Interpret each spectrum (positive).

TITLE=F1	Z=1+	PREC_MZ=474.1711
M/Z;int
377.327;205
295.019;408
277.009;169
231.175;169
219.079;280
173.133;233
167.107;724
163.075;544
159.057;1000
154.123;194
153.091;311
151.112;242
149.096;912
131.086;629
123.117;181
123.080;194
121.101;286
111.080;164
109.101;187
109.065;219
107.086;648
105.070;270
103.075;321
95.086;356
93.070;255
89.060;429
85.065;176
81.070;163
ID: Small ions: 167.107 C10H15O2+, 149.096 C10H13O+, 107.086 C8H11+. Candidate ion formulas, none certain: C25H30Cl2N3O2+ (score 0.20, explains 91%). Retention time: 633 s.

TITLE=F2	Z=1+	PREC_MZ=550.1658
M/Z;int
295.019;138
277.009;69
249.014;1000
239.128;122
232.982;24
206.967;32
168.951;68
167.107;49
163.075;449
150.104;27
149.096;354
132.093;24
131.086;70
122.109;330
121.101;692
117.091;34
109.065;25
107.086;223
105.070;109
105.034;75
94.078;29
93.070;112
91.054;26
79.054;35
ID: Small ions: 149.096 C10H13O+, 121.101 C9H13+, 107.086 C8H11+. Retention time: 633 s.

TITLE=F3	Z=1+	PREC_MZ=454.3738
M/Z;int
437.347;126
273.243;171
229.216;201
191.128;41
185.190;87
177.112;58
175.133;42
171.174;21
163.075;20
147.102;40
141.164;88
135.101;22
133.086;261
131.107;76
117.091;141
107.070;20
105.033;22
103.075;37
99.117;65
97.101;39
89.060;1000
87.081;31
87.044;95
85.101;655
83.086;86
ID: Mass differences fit NH3 to 437.347. Peaks explained: 229.216 C14H29O2+, 133.086 C6H13O3+, 89.060 C4H9O2+, 85.101 C6H13+. Tentatively CCCCCCCCCCCOCCOCCOCCOCCOCCOCCO or a related isomer (C23H48O7, [M+NH4]+). Class: Organooxygen compounds. (p = 0.51). Retention time: 637 s.

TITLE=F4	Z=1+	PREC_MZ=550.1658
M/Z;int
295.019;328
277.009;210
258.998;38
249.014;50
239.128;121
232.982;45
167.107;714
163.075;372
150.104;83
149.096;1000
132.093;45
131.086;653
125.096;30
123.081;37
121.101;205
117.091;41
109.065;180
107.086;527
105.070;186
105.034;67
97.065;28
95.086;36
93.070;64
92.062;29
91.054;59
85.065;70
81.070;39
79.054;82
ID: Small ions: 167.107 C10H15O2+, 149.096 C10H13O+, 131.086 C10H11+. Candidate ion formulas, none certain: C20H34NNaO13P+ (score 0.19, explains 100%). Retention time: 640 s.

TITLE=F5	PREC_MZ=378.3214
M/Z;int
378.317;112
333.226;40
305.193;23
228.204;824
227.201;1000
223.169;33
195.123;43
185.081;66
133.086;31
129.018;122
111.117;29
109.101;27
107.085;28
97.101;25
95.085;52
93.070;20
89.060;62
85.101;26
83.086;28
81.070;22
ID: Fragment formulas: 195.123 C8H19O5+, 95.085 C7H11+. Ion formula C20H44NO5+; adduct and structure open. Much of the strong signal is not assigned to this ion. Retention time: 643 s.

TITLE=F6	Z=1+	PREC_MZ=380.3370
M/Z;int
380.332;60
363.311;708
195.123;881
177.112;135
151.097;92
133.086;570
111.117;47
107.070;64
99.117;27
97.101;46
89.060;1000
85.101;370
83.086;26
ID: Mass differences fit NH3 to 363.311. Assigned ions: 363.311 C20H43O5+, 195.123 C8H19O5+, 85.101 C6H13+. [M+NH4]+ of C20H42O5; probably 3,6,9,12-Tetraoxatetracosan-1-ol, CCCCCCCCCCCCOCCOCCOCCOCCO or a near isomer. Class: Organooxygen compounds. (p = 0.83). Retention time: 645 s.
Ranked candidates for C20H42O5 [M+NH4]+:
  3,6,9,12-Tetraoxatetracosan-1-ol, CCCCCCCCCCCCOCCOCCOCCOCCO (83%)
  2-[2-[2-[2-(3-methylundecoxy)ethoxy]ethoxy]ethoxy]ethanol, CCCCCCCCC(C)CCOCCOCCOCCOCCO (6%)
  not listed (11%)

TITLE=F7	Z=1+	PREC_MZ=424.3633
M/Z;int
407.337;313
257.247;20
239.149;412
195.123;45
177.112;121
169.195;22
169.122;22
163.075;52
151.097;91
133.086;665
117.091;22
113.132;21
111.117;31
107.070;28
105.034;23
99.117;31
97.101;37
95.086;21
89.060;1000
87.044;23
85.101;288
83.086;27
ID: Mass differences fit NH3 to 407.337. Peaks explained: 407.337 C22H47O6+, 239.149 C10H23O6+. [M+NH4]+ of C22H46O6; probably Laureth-5, CCCCCCCCCCCCOCCOCCOCCOCCOCCO or a near isomer. Class: Organooxygen compounds. (p = 0.81). Retention time: 649 s.
Ranked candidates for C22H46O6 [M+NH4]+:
  Laureth-5, CCCCCCCCCCCCOCCOCCOCCOCCOCCO (81%)
  not listed (19%)

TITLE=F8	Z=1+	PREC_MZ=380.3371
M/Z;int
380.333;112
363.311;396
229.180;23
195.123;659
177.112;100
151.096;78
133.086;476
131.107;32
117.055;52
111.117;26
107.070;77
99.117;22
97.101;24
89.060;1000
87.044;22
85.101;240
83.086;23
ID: Mass differences fit NH3 to 363.311. [M+NH4]+ of C20H42O5; probably 3,6,9,12-Tetraoxatetracosan-1-ol, CCCCCCCCCCCCOCCOCCOCCOCCO or a near isomer. Class: Organooxygen compounds. (p = 0.83). Retention time: 651 s.
Ranked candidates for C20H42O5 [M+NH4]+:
  3,6,9,12-Tetraoxatetracosan-1-ol, CCCCCCCCCCCCOCCOCCOCCOCCO (83%)
  2-[2-[2-[2-(3-methylundecoxy)ethoxy]ethoxy]ethoxy]ethanol, CCCCCCCCC(C)CCOCCOCCOCCOCCO (6%)
  not listed (11%)

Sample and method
Source given for the study: environmental samples
MS platform: Q Exactive
Study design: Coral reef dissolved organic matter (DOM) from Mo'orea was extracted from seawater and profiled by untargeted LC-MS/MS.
Method: Q Exactive LC-MS/MS, PPL extract
Material: seawater DOM (PPL extract)
Setting: coral reef, Mo'orea
Title: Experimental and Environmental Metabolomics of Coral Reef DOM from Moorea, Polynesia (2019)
